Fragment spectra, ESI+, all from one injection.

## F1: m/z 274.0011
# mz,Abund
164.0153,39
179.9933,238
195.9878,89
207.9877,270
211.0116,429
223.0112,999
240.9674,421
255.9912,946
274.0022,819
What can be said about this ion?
Likely formula C10H11NO2S3 ([M+H]+, ion C10H12NO2S3+). Estimated probability 0.90. It comes off at 387 s.
Peak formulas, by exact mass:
  179.9933: C8H6NS2+ (C2H6O2S lost)
  195.9878: C8H6NOS2+ (C2H6OS lost)
  207.9877: C9H6NOS2+ (CH6OS lost)
  255.9912: C10H10NOS3+ (H2O lost)
  274.0022: precursor

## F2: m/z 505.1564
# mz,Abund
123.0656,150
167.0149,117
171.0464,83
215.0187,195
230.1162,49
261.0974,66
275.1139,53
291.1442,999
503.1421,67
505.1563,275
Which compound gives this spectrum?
Best ion formula, uncertain: C23H29N4O5S2+. Estimated probability 0.53. It comes off at 377 s.
Peak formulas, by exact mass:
  167.0149: C8H7O2S+
  171.0464: C8H11O2S+
  230.1162: C14H16NO2+
  505.1563: precursor

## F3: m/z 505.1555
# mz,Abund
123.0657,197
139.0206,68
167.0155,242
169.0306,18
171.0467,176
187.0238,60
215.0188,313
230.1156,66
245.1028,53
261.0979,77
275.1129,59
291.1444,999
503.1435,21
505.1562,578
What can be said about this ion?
Best ion formula, uncertain: C23H29N4O5S2+. Estimated probability 0.53. It comes off at 359 s.
Peak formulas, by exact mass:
  139.0206: C7H7OS+
  167.0155: C8H7O2S+
  171.0467: C8H11O2S+
  230.1156: C14H16NO2+
  505.1562: precursor

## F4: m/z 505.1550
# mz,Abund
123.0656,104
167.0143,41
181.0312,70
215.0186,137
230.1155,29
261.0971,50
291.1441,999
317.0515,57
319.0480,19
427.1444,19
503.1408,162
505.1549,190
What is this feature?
Ranked ion formulas (unconfirmed): C21H29O14+ (94% of fragment height). If right, neutral C21H28O14, [M+H]+. If C21H29O14+: fragments: 317.0515 C12H13O10+, 291.1441 C13H23O7+, 261.0971 C11H17O7+, 215.0186 C8H7O7+, 181.0312 C5H9O7+, 123.0656 C4H11O4+. It comes off at 383 s.

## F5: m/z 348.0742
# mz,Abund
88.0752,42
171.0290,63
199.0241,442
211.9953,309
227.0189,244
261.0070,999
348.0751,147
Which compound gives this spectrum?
Best ion formula, uncertain: C14H22NO3S3+. A better scan would help confirm this. Estimated probability 0.83. It comes off at 311 s.
Peak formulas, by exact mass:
  88.0752: C4H10NO+
  171.0290: C8H11S2+ (C6H11NO3S lost)
  199.0241: C9H11OS2+ (C5H11NO2S lost)
  227.0189: C10H11O2S2+ (C4H11NOS lost)
  261.0070: C10H13O2S3+ (C4H9NO lost)
  348.0751: precursor

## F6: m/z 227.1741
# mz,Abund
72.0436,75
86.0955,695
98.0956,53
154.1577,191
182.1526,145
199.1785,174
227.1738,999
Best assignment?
[M+H]+ of C12H22N2O2; a weak lead is Cyclo(L-leucyl-leucyl), CC(C)CC1NC(=O)C(CC(C)C)NC1=O or something close to it. Class: Carboxylic acids and derivatives. Estimated probability 0.51. It comes off at 344 s.
Candidates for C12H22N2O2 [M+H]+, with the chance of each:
  0.51 Cyclo(L-leucyl-leucyl), CC(C)CC1NC(=O)C(CC(C)C)NC1=O
  0.04 Cyclo-(Leu-Ile), CCC(C)C1N=C(O)C(CC(C)C)N=C1O
  0.45 none of these
Peak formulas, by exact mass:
  72.0436: C3H6NO+ (C9H17NO lost)
  86.0955: C5H12N+ (C7H11NO2 lost)
  98.0956: C6H12N+ (C6H11NO2 lost)
  154.1577: C10H20N+ (C2H3NO2 lost)
  182.1526: C11H20NO+ (CH3NO lost)
  199.1785: C11H23N2O+ (CO lost)
  227.1738: precursor

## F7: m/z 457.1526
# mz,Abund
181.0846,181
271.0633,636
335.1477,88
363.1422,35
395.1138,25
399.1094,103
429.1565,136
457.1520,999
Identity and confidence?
Likely formula C22H24N4O5S ([M+H]+, ion C22H25N4O5S+). Estimated probability 0.83. It comes off at 346 s.
Peak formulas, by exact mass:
  181.0846: C10H13O3+
  335.1477: C19H19N4O2+ (C3H6O3S lost)
  363.1422: C20H19N4O3+ (C2H6O2S lost)
  399.1094: C19H19N4O4S+ (C3H6O lost)
  429.1565: C21H25N4O4S+ (CO lost)
  457.1520: precursor

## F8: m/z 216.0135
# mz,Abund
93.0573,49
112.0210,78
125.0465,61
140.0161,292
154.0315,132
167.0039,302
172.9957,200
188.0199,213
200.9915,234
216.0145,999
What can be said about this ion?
Ranked ion formulas (unconfirmed): C8H10NO2S2+ (100% of fragment height). If right, neutral C8H9NO2S2, [M+H]+. If C8H10NO2S2+: main product ions: 188.0199 C7H10NOS2+, 154.0315 C7H8NOS+, 140.0161 C6H6NOS+, 112.0210 C5H6NS+. It comes off at 300 s.

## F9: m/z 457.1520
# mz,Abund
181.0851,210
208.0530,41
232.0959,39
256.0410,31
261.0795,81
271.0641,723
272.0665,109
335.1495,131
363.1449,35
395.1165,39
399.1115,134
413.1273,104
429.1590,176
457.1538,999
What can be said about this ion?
Likely formula C22H24N4O5S ([M+H]+, ion C22H25N4O5S+). Estimated probability 0.86. It comes off at 354 s.
Peak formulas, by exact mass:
  181.0851: C10H13O3+
  208.0530: C9H10N3OS+
  232.0959: C13H14NO3+
  256.0410: C14H10NO2S+
  395.1165: C20H19N4O3S+ (C2H6O2 lost)
  399.1115: C19H19N4O4S+ (C3H6O lost)
  413.1273: C20H21N4O4S+ (C2H4O lost)
  429.1590: C21H25N4O4S+ (CO lost)
  457.1538: precursor

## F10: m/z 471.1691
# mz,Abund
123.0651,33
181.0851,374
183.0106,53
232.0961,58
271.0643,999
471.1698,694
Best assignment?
Best ion formula, uncertain: C23H27N4O5S+. Estimated probability 0.69. It comes off at 376 s.
Peak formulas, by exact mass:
  181.0851: C10H13O3+
  183.0106: C8H7O3S+
  232.0961: C13H14NO3+
  471.1698: precursor

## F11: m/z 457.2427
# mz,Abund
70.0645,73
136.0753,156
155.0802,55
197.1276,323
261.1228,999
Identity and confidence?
[M+H]+ of C24H32N4O5; a weak lead is Mabetailiamide, CC(C)C1NC(=O)C2CCCN2C(=O)C(Cc2ccc(O)cc2)NC(=O)C2CCCN2C1=O or something close to it. Class: Carboxylic acids and derivatives. Estimated probability 0.59. It comes off at 112 s.
Candidates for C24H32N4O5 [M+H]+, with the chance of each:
  0.59 Mabetailiamide, CC(C)C1NC(=O)C2CCCN2C(=O)C(Cc2ccc(O)cc2)NC(=O)C2CCCN2C1=O
  0.41 none of these
Peak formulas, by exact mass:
  70.0645: C4H8N+
  136.0753: C8H10NO+
  155.0802: C7H11N2O2+
  197.1276: C10H17N2O2+
  261.1228: C14H17N2O3+ (C10H16N2O2 lost)

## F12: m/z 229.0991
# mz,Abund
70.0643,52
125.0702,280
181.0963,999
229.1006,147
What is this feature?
[M+H]+ of C10H16N2O2S; a weak lead is cyclo(methionylpropyl), CSCCC1NC(=O)C2CCCN2C1=O or something close to it. Estimated probability 0.60. It comes off at 138 s.
Candidates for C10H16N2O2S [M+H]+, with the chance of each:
  0.60 cyclo(methionylpropyl), CSCCC1NC(=O)C2CCCN2C1=O
  0.40 none of these
Peak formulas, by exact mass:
  70.0643: C4H8N+ (C6H9NO2S lost)
  125.0702: C6H9N2O+ (C4H8OS lost)
  181.0963: C9H13N2O2+ (CH4S lost)
  229.1006: precursor

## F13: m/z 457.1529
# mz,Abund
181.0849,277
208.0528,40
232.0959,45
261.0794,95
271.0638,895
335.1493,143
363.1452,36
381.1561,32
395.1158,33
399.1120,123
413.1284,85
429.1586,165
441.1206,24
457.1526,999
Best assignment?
Likely formula C22H24N4O5S ([M+H]+, ion C22H25N4O5S+). Estimated probability 0.86. It comes off at 348 s.
Peak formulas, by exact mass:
  181.0849: C10H13O3+
  208.0528: C9H10N3OS+
  232.0959: C13H14NO3+
  399.1120: C19H19N4O4S+ (C3H6O lost)
  413.1284: C20H21N4O4S+ (C2H4O lost)
  429.1586: C21H25N4O4S+ (CO lost)
  457.1526: precursor

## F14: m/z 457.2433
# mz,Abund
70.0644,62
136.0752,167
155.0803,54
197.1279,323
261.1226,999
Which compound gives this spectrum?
[M+H]+ of C24H32N4O5; a weak lead is Mabetailiamide, CC(C)C1NC(=O)C2CCCN2C(=O)C(Cc2ccc(O)cc2)NC(=O)C2CCCN2C1=O or something close to it. Class: Carboxylic acids and derivatives. Estimated probability 0.59. It comes off at 106 s.
Candidates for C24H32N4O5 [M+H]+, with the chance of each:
  0.59 Mabetailiamide, CC(C)C1NC(=O)C2CCCN2C(=O)C(Cc2ccc(O)cc2)NC(=O)C2CCCN2C1=O
  0.41 none of these
Peak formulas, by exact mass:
  70.0644: C4H8N+
  136.0752: C8H10NO+
  155.0803: C7H11N2O2+
  197.1279: C10H17N2O2+
  261.1226: C14H17N2O3+ (C10H16N2O2 lost)

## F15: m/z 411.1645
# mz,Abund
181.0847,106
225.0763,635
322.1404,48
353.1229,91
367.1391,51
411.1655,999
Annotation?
Ranked ion formulas (unconfirmed): C20H27O9+ (100% of fragment height). It comes off at 307 s.

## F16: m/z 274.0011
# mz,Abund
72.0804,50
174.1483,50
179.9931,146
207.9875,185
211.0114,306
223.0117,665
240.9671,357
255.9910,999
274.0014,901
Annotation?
Likely formula C10H11NO2S3 ([M+H]+, ion C10H12NO2S3+). Estimated probability 0.89. It comes off at 385 s.
Peak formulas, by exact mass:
  179.9931: C8H6NS2+ (C2H6O2S lost)
  207.9875: C9H6NOS2+ (CH6OS lost)
  255.9910: C10H10NOS3+ (H2O lost)
  274.0014: precursor

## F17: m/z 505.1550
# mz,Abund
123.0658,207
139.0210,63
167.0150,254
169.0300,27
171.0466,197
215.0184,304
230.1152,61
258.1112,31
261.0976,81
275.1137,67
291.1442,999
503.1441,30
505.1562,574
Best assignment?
Best ion formula, uncertain: C23H29N4O5S2+. Estimated probability 0.53. It comes off at 358 s.
Peak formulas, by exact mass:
  139.0210: C7H7OS+
  167.0150: C8H7O2S+
  171.0466: C8H11O2S+
  230.1152: C14H16NO2+
  505.1562: precursor

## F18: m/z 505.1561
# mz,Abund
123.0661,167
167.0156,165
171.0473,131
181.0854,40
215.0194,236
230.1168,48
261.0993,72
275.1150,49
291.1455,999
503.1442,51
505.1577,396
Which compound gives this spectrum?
Best ion formula, uncertain: C23H29N4O5S2+. Estimated probability 0.53. It comes off at 374 s.
Peak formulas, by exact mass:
  167.0156: C8H7O2S+
  171.0473: C8H11O2S+
  181.0854: C10H13O3+
  230.1168: C14H16NO2+
  505.1577: precursor

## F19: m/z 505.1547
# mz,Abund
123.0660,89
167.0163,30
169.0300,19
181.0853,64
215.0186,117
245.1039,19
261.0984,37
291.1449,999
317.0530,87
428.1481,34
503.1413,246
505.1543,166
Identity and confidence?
Best ion formula, uncertain: C23H29N4O5S2+. Estimated probability 0.53. It comes off at 386 s.
Peak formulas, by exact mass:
  181.0853: C10H13O3+
  505.1543: precursor

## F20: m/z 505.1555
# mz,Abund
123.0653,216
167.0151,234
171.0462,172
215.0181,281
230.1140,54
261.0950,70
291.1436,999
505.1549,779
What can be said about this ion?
Best ion formula, uncertain: C23H29N4O5S2+. Estimated probability 0.53. It comes off at 344 s.
Peak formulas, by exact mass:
  167.0151: C8H7O2S+
  171.0462: C8H11O2S+
  505.1549: precursor

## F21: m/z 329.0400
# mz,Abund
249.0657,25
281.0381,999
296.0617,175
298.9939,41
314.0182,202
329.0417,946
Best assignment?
Best ion formula, uncertain: C16H13N2O2S2+. Estimated probability 0.53. It comes off at 371 s.
Peak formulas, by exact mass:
  281.0381: C15H9N2O2S+ (CH4S lost)
  329.0417: precursor

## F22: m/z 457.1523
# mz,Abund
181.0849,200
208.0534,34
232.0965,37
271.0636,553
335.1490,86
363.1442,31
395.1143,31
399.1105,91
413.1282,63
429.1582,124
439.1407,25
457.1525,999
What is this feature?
Likely formula C22H24N4O5S ([M+H]+, ion C22H25N4O5S+). Estimated probability 0.85. It comes off at 347 s.
Peak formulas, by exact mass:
  181.0849: C10H13O3+
  208.0534: C9H10N3OS+
  395.1143: C20H19N4O3S+ (C2H6O2 lost)
  399.1105: C19H19N4O4S+ (C3H6O lost)
  413.1282: C20H21N4O4S+ (C2H4O lost)
  429.1582: C21H25N4O4S+ (CO lost)
  439.1407: C22H23N4O4S+ (H2O lost)
  457.1525: precursor

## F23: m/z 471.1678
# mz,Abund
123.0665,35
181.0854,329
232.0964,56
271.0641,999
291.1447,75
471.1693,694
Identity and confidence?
Best ion formula, uncertain: C23H27N4O5S+. Estimated probability 0.69. It comes off at 378 s.
Peak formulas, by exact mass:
  181.0854: C10H13O3+
  471.1693: precursor

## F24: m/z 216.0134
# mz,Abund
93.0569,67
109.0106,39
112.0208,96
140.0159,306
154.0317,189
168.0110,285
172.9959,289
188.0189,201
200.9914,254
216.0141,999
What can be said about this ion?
Ranked ion formulas (unconfirmed): C8H10NO2S2+ (100% of fragment height). If right, neutral C8H9NO2S2, [M+H]+. If C8H10NO2S2+: assigned ions: 188.0189 C7H10NOS2+, 168.0110 C7H6NO2S+, 154.0317 C7H8NOS+, 140.0159 C6H6NOS+, 112.0208 C5H6NS+, 109.0106 C6H5S+. Neutral losses: CO to 188.0189, CH4S to 168.0110. It comes off at 301 s.

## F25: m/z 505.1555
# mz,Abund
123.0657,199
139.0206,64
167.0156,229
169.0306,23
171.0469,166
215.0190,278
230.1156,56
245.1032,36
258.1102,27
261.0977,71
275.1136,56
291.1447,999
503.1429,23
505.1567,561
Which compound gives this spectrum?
Best ion formula, uncertain: C23H29N4O5S2+. Estimated probability 0.53. It comes off at 361 s.
Peak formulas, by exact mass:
  139.0206: C7H7OS+
  167.0156: C8H7O2S+
  171.0469: C8H11O2S+
  230.1156: C14H16NO2+
  505.1567: precursor

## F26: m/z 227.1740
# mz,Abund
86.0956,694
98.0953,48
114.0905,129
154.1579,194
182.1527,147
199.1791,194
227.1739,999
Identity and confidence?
[M+H]+ of C12H22N2O2; a weak lead is Cyclo(L-leucyl-leucyl), CC(C)CC1NC(=O)C(CC(C)C)NC1=O or something close to it. Class: Carboxylic acids and derivatives. Estimated probability 0.51. It comes off at 347 s.
Candidates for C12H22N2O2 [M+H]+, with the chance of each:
  0.51 Cyclo(L-leucyl-leucyl), CC(C)CC1NC(=O)C(CC(C)C)NC1=O
  0.04 Cyclo-(Leu-Ile), CCC(C)C1N=C(O)C(CC(C)C)N=C1O
  0.45 none of these
Peak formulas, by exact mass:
  86.0956: C5H12N+ (C7H11NO2 lost)
  98.0953: C6H12N+ (C6H11NO2 lost)
  114.0905: C6H12NO+ (C6H11NO lost)
  154.1579: C10H20N+ (C2H3NO2 lost)
  182.1527: C11H20NO+ (CH3NO lost)
  199.1791: C11H23N2O+ (CO lost)
  227.1739: precursor

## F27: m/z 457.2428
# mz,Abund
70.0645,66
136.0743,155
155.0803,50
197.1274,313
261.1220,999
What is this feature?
[M+H]+ of C24H32N4O5; a weak lead is Mabetailiamide, CC(C)C1NC(=O)C2CCCN2C(=O)C(Cc2ccc(O)cc2)NC(=O)C2CCCN2C1=O or something close to it. Class: Carboxylic acids and derivatives. Estimated probability 0.59. It comes off at 114 s.
Candidates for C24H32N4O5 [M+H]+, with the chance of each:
  0.59 Mabetailiamide, CC(C)C1NC(=O)C2CCCN2C(=O)C(Cc2ccc(O)cc2)NC(=O)C2CCCN2C1=O
  0.41 none of these
Peak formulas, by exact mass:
  70.0645: C4H8N+
  136.0743: C8H10NO+
  155.0803: C7H11N2O2+
  197.1274: C10H17N2O2+
  261.1220: C14H17N2O3+ (C10H16N2O2 lost)

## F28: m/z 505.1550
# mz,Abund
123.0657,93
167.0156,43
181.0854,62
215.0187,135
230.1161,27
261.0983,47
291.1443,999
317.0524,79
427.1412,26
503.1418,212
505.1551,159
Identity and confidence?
Best ion formula, uncertain: C23H29N4O5S2+. Estimated probability 0.53. It comes off at 384 s.
Peak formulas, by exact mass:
  167.0156: C8H7O2S+
  181.0854: C10H13O3+
  505.1551: precursor

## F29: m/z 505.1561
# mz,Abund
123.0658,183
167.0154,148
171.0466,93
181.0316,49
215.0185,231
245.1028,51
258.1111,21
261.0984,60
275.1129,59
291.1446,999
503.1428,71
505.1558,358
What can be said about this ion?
Best ion formula, uncertain: C23H29N4O5S2+. Estimated probability 0.53. It comes off at 375 s.
Peak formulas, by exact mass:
  167.0154: C8H7O2S+
  171.0466: C8H11O2S+
  181.0316: C9H9O2S+
  505.1558: precursor

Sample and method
Source: Burkholderia cenocepacia
MS platform: impact II
Preparation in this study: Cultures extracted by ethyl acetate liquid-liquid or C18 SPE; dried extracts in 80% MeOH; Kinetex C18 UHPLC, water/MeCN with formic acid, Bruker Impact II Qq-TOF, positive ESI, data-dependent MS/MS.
Medium: LB
Time: 24 h
Extract: ethyl acetate liquid-liquid
Dose: 30 uM
Strain: C5424
Project: Burkholderia trimethoprim SCFM2vsLB
Repository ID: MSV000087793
